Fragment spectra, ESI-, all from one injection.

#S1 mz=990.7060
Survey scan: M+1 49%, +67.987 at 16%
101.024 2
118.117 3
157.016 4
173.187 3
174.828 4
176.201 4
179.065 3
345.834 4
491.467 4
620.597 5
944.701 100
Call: Best ion formula, uncertain: C53H100NO15-. This scan alone may not settle the call. RT 8.8 min. Collision energy 35.
Peak assignments: 620.597 = C40H78NO3-; 944.701 = C52H98NO13- (CH2O2 lost)

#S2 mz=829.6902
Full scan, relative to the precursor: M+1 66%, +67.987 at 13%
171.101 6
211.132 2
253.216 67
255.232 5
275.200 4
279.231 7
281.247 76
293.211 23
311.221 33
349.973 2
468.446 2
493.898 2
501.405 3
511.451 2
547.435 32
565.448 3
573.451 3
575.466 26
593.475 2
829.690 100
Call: Best ion formula, uncertain: C52H93O7-. RT 8.8 min. Collision energy 35.
Peak assignments: 171.101 = C9H15O3-; 253.216 = C16H29O2-; 255.232 = C16H31O2-; 275.200 = C18H27O2-; 279.231 = C18H31O2-; 281.247 = C18H33O2-; 293.211 = C18H29O3-; 311.221 = C18H31O4-; 547.435 = C34H59O5-; 565.448 = C34H61O6-; 575.466 = C36H63O5-; 829.690 = C52H93O7- precursor

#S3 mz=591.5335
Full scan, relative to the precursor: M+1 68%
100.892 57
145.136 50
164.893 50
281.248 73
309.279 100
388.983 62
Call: Best ion formula, uncertain: C38H71O4-. Much of the strong signal is not assigned to this ion. RT 8.9 min. Collision energy 35.

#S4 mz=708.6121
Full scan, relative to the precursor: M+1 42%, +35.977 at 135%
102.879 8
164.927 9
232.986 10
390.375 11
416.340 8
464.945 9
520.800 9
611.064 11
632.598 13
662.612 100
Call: Best ion formula, uncertain: C43H82NO6-. RT 8.9 min. Collision energy 35.
Peak assignments: 390.375 = C26H48NO-; 416.340 = C23H46NO5-; 632.598 = C41H78NO3- (C2H4O3 lost); 662.612 = C42H80NO4- (CH2O2 lost)

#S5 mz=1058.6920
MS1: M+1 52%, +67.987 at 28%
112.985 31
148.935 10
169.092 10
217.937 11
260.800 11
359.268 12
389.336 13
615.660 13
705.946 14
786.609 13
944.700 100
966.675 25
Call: Best ion formula, uncertain: C54H101NNaO17-. This ion alone may not settle the call. RT 8.9 min. Collision energy 35.
Peak assignments: 112.985 = C2H2NaO4-; 389.336 = C24H46NaO2-

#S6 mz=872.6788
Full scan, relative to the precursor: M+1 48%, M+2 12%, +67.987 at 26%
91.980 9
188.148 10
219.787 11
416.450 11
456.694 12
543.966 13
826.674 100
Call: Best ion formula, uncertain: C49H94NO11-. RT 8.9 min. Collision energy 35.
Peak assignments: 826.674 = C48H92NO9- (CH2O2 lost)

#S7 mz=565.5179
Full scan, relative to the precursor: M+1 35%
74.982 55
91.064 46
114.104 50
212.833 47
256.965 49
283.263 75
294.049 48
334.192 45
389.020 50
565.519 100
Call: Best ion formula, uncertain: C36H69O4-. This scan alone may not settle the call. Much of the strong signal is not assigned to this ion. RT 8.9 min. Collision energy 35.

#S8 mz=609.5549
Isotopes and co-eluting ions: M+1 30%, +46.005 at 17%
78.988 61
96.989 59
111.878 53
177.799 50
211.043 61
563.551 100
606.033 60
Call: Ion formula C37H73N2O4-; adduct and structure open. This scan alone may not settle the call. Much of the strong signal is not assigned to this ion. RT 8.9 min. Collision energy 35.

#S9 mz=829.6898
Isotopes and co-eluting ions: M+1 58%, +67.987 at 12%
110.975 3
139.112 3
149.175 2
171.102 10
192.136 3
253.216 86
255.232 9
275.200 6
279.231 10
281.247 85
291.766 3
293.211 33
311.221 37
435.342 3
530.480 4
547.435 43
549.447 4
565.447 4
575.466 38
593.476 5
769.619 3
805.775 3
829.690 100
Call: Best ion formula, uncertain: C52H93O7-. RT 8.9 min. Collision energy 35.
Peak assignments: 171.102 = C9H15O3-; 253.216 = C16H29O2-; 255.232 = C16H31O2-; 275.200 = C18H27O2-; 279.231 = C18H31O2-; 281.247 = C18H33O2-; 293.211 = C18H29O3-; 311.221 = C18H31O4-; 547.435 = C34H59O5-; 549.447 = C34H61O5-; 565.447 = C34H61O6-; 575.466 = C36H63O5-; 593.476 = C36H65O6-; 829.690 = C52H93O7- precursor

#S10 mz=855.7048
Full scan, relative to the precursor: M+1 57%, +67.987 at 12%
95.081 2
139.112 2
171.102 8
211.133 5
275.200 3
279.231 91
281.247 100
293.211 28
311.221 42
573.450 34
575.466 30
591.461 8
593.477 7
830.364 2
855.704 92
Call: Best ion formula, uncertain: C54H95O7-. RT 8.9 min. Collision energy 35.
Peak assignments: 171.102 = C9H15O3-; 211.133 = C12H19O3-; 279.231 = C18H31O2-; 281.247 = C18H33O2-; 293.211 = C18H29O3-; 311.221 = C18H31O4-; 573.450 = C36H61O5-; 575.466 = C36H63O5-; 591.461 = C36H63O6-; 593.477 = C36H65O6-; 855.704 = C54H95O7- precursor

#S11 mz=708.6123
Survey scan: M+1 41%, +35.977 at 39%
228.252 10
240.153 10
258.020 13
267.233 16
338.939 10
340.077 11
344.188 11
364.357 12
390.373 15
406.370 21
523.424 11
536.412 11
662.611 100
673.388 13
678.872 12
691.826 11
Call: Best ion formula, uncertain: C43H82NO6-. RT 8.9 min. Collision energy 35.
Peak assignments: 267.233 = C17H31O2-; 364.357 = C24H46NO-; 390.373 = C26H48NO-; 406.370 = C26H48NO2-; 662.611 = C42H80NO4- (CH2O2 lost)

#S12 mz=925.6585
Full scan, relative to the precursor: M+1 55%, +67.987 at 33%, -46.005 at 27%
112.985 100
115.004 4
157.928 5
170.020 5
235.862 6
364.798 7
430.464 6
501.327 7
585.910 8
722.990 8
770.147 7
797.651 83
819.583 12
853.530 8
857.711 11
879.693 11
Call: Best ion formula, uncertain: C49H95N2NaO10P-. This ion alone may not settle the call. RT 8.9 min. Collision energy 35.
Peak assignments: 112.985 = C2H2NaO4-

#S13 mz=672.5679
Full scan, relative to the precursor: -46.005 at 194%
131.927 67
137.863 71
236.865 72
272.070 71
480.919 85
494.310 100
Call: Likely inorganic or metal-containing ion. RT 8.9 min. Collision energy 35.

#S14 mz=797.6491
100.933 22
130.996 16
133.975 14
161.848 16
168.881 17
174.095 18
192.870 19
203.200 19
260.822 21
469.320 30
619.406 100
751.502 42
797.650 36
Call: Best ion formula, uncertain: C46H90N2O6P-. This ion alone may not settle the call. Much of the strong signal is not assigned to this ion. The spectrum may be mixed. RT 8.9 min. Collision energy 35.

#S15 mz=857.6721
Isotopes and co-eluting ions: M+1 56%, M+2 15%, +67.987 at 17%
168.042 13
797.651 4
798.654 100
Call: Probably SM 41:2;O2, C46H91N2O6P, as [M+CH3COO]-. RT 8.9 min. Collision energy 35.
Peak assignments: 168.042 = C4H11NO4P-; 797.651 = C46H90N2O6P- (C2H4O2 lost)

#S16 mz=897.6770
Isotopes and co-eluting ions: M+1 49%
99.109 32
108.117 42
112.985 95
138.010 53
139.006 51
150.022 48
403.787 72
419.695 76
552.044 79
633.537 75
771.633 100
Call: Best ion formula, uncertain: C53H94NaO9-. This ion alone may not settle the call. Much of the strong signal is not assigned to this ion. RT 8.9 min. Collision energy 35.

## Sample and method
Sample origin: Homo sapiens
Instrument: Obitrap ID-X Tribrid
Study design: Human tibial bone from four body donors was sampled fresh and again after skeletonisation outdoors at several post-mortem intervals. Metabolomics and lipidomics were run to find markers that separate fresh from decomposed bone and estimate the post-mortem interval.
Clinical group: deceased body donor
Method: HILIC, negative ESI, metabolomics
Time: 872 days post-mortem
Material: tibial bone
Decomposition stage: Skeletonised
Study: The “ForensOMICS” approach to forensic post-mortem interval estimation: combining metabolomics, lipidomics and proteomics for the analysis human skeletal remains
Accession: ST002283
